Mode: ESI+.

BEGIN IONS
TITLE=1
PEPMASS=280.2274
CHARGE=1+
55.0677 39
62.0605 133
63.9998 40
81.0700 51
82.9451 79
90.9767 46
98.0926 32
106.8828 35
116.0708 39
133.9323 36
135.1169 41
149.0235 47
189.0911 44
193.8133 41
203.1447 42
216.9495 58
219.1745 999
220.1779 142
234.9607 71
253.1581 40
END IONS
By mass alone: 81.0700 C6H9+, 62.0605 C2H8NO+. Formula candidates: C17H30NO2+ 0.31. Eluted at 214 s.

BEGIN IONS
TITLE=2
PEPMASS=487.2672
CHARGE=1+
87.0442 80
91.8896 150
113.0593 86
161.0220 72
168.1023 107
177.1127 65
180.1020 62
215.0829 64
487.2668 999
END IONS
Likely formula C26H40O7 ([M+Na]+, ion C26H40NaO7+). This ion alone may not settle the call. (p = 0.92). Eluted at 216 s.
Peak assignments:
87.0442 C4H7O2+
113.0593 C6H9O2+
161.0220 C7H6NaO3+
487.2668 C26H40NaO7+ (precursor)

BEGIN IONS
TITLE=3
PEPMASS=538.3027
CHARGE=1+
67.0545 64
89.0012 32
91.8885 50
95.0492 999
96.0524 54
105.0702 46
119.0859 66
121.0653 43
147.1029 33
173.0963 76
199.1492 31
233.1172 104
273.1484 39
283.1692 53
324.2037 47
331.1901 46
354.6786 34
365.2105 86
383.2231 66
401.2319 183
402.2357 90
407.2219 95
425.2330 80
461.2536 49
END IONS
By mass alone: 119.0859 C9H11+, 95.0492 C6H7O+, 67.0545 C5H7+. Eluted at 232 s.

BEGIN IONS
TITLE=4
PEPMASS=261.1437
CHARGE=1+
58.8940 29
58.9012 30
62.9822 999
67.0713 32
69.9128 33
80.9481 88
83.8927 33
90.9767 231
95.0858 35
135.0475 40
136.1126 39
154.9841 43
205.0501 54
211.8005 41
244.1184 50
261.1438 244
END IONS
Likely inorganic or metal-containing ion. (p = 0.80). Eluted at 273 s.

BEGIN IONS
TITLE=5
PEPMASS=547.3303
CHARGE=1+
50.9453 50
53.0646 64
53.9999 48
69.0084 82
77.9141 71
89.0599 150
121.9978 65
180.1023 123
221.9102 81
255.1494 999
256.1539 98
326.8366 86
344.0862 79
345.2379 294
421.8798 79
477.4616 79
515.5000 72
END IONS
By mass alone: 89.0599 C4H9O2+, 69.0084 C2HN2O+. Often a marker: 89.0599 (polyethylene glycol unit); isomers are possible. Eluted at 357 s.

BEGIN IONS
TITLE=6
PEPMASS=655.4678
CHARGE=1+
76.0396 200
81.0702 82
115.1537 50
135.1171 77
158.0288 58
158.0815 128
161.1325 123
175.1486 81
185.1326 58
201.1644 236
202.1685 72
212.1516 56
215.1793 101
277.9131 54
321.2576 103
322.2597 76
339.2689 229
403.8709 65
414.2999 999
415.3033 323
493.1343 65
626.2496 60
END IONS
Likely formula C39H59NO6 ([M+NH4]+, ion C39H63N2O6+). Likely class: Steroids and steroid derivatives. (p = 0.77). Eluted at 405 s.
Structure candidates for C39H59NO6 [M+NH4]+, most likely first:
CC(C)Cc1ccc(C(C)C(=O)OC2CCC3(C)C(C2)CC(O)C2C3CCC3(C)C(C(C)CCC(=O)NCC(=O)O)CCC23)cc1 (in silico), p=0.10
CC(C)Cc1ccc(C(C)C(=O)OC2CC3CC(O)CCC3(C)C3CCC4(C)C(C(C)CCC(=O)NCC(=O)O)CCC4C23)cc1 (in silico), p=0.04
not listed, p=0.86
Peak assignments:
76.0396 C2H6NO2+
81.0702 C6H9+
135.1171 C10H15+
158.0815 C7H12NO3+
161.1325 C12H17+
175.1486 C13H19+
185.1326 C14H17+
201.1644 C15H21+
215.1793 C16H23+
321.2576 C24H33+
322.2597 C16H36NO5+
339.2689 C24H35O+
414.2999 C26H40NO3+

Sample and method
Organism or sample type: Homo sapiens
MS platform: Q Exactive
Preparation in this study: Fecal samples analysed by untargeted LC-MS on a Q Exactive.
Clinical group: inflammatory bowel disease
Material: feces
Study: IBD Stool Samples Metabolomics
